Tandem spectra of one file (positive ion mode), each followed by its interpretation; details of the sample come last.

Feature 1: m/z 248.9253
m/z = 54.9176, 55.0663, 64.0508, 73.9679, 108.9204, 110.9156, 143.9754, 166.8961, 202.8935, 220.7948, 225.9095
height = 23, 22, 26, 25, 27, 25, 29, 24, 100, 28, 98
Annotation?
Reads as inorganic or metal-containing ion. It comes off at 0.6 min. Collision energy 30.

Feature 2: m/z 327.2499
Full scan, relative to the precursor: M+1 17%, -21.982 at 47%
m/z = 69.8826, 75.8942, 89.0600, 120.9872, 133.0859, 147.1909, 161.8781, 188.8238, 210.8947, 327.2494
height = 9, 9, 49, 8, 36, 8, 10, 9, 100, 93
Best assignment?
Small ions: 133.0859 C6H13O3+, 89.0600 C4H9O2+. Often a marker: 133.0859 (polyethylene glycol unit), 89.0600 (polyethylene glycol unit); isomers are possible. It comes off at 0.8 min. Collision energy 30.

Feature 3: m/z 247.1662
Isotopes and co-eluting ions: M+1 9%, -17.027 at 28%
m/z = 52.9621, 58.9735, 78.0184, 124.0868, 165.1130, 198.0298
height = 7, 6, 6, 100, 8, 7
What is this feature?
Possibly a dimer of the ion at 124.0868. Small ions: 124.0868 C6H10N3+. Tentative formulas, best first: C12H19N6+ (score 0.32, explains 43%). It comes off at 0.4 min. Collision energy 30.

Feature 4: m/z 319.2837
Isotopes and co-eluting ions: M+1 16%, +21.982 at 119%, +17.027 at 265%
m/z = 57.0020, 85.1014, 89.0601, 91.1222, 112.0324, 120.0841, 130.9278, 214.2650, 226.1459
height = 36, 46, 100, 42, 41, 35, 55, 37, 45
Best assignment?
Best ion formula, uncertain: C18H39O4+. Some main peaks are unassigned, so the spectrum may be mixed. It comes off at 0.7 min. Collision energy 30.

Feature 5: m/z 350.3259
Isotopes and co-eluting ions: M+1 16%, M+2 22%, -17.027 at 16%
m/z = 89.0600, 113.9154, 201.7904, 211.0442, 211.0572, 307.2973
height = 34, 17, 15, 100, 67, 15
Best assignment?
Best ion formula, uncertain: C19H44NO4+. A better scan would help confirm this. Some main peaks are unassigned, so the spectrum may be mixed. It comes off at 0.8 min. Collision energy 30.

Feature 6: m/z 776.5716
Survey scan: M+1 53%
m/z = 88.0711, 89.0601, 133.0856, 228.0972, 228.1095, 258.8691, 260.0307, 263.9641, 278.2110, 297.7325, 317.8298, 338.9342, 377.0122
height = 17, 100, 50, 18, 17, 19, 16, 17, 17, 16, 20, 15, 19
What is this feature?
Small ions: 133.0856 C6H13O3+, 89.0601 C4H9O2+. Often a marker: 133.0856 (polyethylene glycol unit), 89.0601 (polyethylene glycol unit); isomers are possible. It comes off at 0.6 min. Collision energy 30.

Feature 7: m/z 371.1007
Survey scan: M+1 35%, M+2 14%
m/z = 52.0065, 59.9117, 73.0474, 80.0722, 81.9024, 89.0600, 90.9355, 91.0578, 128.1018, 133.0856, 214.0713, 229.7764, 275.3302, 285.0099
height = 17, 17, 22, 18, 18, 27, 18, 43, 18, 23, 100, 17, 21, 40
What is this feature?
Small ions: 133.0856 C6H13O3+, 89.0600 C4H9O2+. Often a marker: 133.0856 (polyethylene glycol unit), 89.0600 (polyethylene glycol unit); isomers are possible. It comes off at 0.5 min. Collision energy 30.

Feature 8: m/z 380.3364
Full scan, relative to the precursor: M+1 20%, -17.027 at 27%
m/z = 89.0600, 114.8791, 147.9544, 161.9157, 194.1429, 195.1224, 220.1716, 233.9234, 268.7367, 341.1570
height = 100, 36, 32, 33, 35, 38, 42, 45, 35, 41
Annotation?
[M+NH4]+ of C20H42O5; a weak lead is 3,6,9,12-Tetraoxatetracosan-1-ol, CCCCCCCCCCCCOCCOCCOCCOCCO or something close to it. Some main peaks are unassigned, so the spectrum may be mixed. It comes off at 0.4 min. Collision energy 30.

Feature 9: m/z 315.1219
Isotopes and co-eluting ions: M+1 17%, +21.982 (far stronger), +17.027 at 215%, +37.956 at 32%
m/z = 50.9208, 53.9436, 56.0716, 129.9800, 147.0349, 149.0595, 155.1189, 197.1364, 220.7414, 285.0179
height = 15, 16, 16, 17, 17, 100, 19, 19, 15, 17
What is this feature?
Best ion formula, uncertain: C18H19O5+. A better scan would help confirm this. Some main peaks are unassigned, so the spectrum may be mixed. It comes off at 0.3 min. Collision energy 30.

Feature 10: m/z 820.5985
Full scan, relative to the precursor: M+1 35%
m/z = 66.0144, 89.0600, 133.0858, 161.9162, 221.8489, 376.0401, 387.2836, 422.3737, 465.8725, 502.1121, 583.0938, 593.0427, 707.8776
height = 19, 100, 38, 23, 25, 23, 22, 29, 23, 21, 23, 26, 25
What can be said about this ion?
Small ions: 133.0858 C6H13O3+, 89.0600 C4H9O2+. Often a marker: 133.0858 (polyethylene glycol unit), 89.0600 (polyethylene glycol unit); isomers are possible. It comes off at 0.4 min. Collision energy 30.

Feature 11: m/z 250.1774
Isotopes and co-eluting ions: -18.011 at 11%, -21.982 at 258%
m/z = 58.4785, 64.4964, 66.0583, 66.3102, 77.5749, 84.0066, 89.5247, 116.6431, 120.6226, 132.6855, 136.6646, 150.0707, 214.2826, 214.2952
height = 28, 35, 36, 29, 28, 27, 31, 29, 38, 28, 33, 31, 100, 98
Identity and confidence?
Ion formula C13H25NNaO2+; adduct and structure open. Another ion of the same compound would help confirm this. Some main peaks are unassigned, so the spectrum may be mixed. It comes off at 0.3 min. Collision energy 30.

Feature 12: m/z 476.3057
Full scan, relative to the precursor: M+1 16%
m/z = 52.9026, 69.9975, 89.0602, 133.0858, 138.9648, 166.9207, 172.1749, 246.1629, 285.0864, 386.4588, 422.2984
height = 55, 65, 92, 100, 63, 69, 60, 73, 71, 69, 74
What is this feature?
Likely decaethylene glycol, OCCOCCOCCOCCOCCOCCOCCOCCOCCOCCO (C20H42O11, [M+NH4]+). Some main peaks are unassigned, so the spectrum may be mixed. It comes off at 0.4 min. Collision energy 30.

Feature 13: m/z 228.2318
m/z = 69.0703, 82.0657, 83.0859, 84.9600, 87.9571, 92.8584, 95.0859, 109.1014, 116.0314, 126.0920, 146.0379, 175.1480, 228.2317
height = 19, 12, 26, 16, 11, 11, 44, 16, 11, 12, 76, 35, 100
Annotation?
Best ion formula, uncertain: C14H30NO+. The spectrum may be mixed. It comes off at 0.7 min. Collision energy 30.

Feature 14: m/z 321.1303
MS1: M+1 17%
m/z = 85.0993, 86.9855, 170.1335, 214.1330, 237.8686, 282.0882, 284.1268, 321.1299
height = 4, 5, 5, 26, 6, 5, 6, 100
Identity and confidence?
Ion formula C12H26KO7+; adduct and structure open. Another ion of the same compound would help confirm this. It comes off at 0.8 min. Collision energy 30.

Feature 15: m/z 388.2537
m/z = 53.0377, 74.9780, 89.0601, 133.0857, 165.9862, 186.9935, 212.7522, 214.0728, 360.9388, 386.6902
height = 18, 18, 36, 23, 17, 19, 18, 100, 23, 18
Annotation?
Best ion formula, uncertain: C16H38NO9+. Some main peaks are unassigned, so the spectrum may be mixed. The spectrum may be mixed. It comes off at 0.3 min. Collision energy 30.

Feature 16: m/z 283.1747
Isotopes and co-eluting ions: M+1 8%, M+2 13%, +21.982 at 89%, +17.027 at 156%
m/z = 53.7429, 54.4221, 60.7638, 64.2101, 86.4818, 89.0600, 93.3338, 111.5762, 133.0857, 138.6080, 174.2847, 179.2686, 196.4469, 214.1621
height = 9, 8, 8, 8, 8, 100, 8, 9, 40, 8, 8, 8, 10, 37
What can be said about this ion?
[M+H]+ of C12H26O7; a weak lead is Hexaethylene glycol, OCCOCCOCCOCCOCCOCCO or something close to it. It comes off at 0.8 min. Collision energy 30.
Peak formulas, by exact mass: 133.0857: C6H13O3+ loss of C6H14O4 | 89.0600: C4H9O2+ loss of C8H18O5
Chance of each structure for C12H26O7 [M+H]+: 32% Hexaethylene glycol, OCCOCCOCCOCCOCCOCCO | 68% something else

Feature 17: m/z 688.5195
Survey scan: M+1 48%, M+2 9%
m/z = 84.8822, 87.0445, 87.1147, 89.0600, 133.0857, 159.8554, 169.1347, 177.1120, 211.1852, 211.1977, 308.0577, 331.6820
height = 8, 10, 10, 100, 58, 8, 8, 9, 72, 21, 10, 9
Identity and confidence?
C34H74NO12+; most likely C34H70O12 as [M+NH4]+. No structure assigned. It comes off at 0.8 min. Collision energy 30.
Peak formulas, by exact mass: 177.1120: C8H17O4+ | 133.0857: C6H13O3+ | 89.0600: C4H9O2+ | 87.0445: C4H7O2+
Chance of each structure for C34H70O12 [M+NH4]+: 37% CCCCCCCCCCCCOCCOCCOCCOCCOCCOCCOCCOCCOCCOCCOCCO | 63% something else

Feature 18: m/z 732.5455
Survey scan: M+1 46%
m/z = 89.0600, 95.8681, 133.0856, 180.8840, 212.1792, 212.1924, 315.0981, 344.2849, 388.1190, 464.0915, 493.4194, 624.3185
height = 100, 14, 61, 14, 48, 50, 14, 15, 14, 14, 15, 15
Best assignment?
C36H78NO13+; most likely C36H74O13 as [M+NH4]+. No structure assigned. It comes off at 0.8 min. Collision energy 30.

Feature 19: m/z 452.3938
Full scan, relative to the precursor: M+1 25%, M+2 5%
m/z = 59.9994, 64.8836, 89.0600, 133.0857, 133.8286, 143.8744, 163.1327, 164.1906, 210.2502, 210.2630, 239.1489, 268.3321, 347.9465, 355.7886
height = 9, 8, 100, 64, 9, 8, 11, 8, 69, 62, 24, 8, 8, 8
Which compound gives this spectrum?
C24H54NO6+; most likely C24H50O6 as [M+NH4]+. No structure assigned. Class: Organooxygen compounds. It comes off at 0.4 min. Collision energy 30.
Peak formulas, by exact mass: 239.1489: C10H23O6+ | 163.1327: C8H19O3+
Chance of each structure for C24H50O6 [M+NH4]+: 29% CCCCCCCCCCCCCCOCCOCCOCCOCCOCCO | 71% something else

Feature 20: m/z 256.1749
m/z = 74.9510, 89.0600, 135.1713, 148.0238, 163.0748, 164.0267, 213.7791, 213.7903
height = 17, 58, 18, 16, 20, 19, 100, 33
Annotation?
Ion formula C10H26NO6+; adduct and structure open. Another ion of the same compound would help confirm this. Some main peaks are unassigned, so the spectrum may be mixed. The spectrum may be mixed. It comes off at 0.5 min. Collision energy 30.

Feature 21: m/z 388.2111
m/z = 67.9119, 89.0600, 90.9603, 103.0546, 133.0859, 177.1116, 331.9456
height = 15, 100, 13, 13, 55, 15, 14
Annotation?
Best ion formula, uncertain: C22H30NO5+. The spectrum may be mixed. It comes off at 0.8 min. Collision energy 30.
Peak formulas, by exact mass: 103.0546: C8H7+

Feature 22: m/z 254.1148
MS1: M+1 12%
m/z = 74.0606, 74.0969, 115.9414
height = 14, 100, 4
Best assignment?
Tentative formulas, best first: C9H21NO5P+ (score 0.66, explains 70%). Under C9H21NO5P+: fragments: 74.0969 C4H12N+, 74.0606 C3H8NO+. It comes off at 0.8 min. Collision energy 30.

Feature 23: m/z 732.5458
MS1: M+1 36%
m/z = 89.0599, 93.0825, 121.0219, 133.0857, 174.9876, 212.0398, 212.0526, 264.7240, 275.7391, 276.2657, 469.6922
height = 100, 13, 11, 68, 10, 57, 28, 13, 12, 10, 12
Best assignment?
Best ion formula, uncertain: C36H78NO13+. It comes off at 0.4 min. Collision energy 30.
Peak formulas, by exact mass: 212.0398: C5H10NO8+ | 174.9876: C5H3O7+ | 133.0857: C6H13O3+ | 89.0599: C4H9O2+

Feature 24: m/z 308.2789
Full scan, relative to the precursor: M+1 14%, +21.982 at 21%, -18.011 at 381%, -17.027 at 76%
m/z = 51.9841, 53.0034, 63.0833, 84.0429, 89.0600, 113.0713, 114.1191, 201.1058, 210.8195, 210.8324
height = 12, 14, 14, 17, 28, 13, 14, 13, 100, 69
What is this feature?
Small ions: 89.0600 C4H9O2+. Often a marker: 89.0600 (polyethylene glycol unit); isomers are possible. It comes off at 0.5 min. Collision energy 30.

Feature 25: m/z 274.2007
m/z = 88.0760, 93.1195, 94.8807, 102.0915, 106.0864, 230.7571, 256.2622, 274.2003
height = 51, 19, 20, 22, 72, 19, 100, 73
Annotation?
Best ion formula, uncertain: C14H28NO4+. The call may need more than this one scan. The spectrum may be mixed. It comes off at 0.4 min. Collision energy 30.

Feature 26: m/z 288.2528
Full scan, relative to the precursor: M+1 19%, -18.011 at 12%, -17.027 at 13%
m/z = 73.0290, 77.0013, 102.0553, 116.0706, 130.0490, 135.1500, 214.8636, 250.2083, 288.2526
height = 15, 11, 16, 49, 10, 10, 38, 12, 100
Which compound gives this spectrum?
Best ion formula, uncertain: C16H34NO3+. It comes off at 0.8 min. Collision energy 30.

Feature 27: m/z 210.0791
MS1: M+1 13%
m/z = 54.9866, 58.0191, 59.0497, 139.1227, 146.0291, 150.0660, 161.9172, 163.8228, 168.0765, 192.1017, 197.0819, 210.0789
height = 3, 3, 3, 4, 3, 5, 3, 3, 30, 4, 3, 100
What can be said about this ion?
Small ions: 59.0497 C3H7O+. It comes off at 0.8 min. Collision energy 30.

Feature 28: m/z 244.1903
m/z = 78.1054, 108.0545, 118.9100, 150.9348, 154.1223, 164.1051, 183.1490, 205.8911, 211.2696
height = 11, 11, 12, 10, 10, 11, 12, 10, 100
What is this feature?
Best ion formula, uncertain: C13H26NO3+. Some main peaks are unassigned, so the spectrum may be mixed. The spectrum may be mixed. It comes off at 0.3 min. Collision energy 30.

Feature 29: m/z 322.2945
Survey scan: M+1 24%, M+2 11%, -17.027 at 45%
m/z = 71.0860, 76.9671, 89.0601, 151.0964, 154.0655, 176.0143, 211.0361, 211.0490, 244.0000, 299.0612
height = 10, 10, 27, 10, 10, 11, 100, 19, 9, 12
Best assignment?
Best ion formula, uncertain: C17H40NO4+. The call may need more than this one scan. Some main peaks are unassigned, so the spectrum may be mixed. It comes off at 0.4 min. Collision energy 30.

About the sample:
MS platform: Thermo Q Exactive HF-X Orbitrap
Run details: run type: pooled QC; method: reversed phase C30, polarity switching; sec fraction: QC Pool; sample source: Plasma VLDL Fraction; material: Blood (plasma); chromatography: Reversed phase; Thermo Accucore C30 (150 x 2.1 mm, 2.6 µm)
Title: Lipidomics characterization from plasma VLDL fractions isolated from human PNPLA3 wild type and human PNPLA3(I148M) knock in mice.
